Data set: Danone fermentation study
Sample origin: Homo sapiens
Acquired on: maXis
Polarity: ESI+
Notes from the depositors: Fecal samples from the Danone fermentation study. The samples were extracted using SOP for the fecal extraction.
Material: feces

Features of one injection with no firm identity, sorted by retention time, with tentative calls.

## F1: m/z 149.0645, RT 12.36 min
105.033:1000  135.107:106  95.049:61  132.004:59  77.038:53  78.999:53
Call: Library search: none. No formula scored well.

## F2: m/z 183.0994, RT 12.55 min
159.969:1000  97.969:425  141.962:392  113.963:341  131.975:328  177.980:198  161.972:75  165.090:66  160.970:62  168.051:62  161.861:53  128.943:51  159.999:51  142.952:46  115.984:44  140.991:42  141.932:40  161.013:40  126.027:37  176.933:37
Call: Likely inorganic or metal-containing ion. Confidence 0.80.

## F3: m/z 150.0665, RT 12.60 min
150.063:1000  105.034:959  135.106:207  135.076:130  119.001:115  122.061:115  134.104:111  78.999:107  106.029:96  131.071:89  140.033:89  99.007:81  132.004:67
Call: Composition C7H8N3O+; not identified further. A better scan would help confirm this.
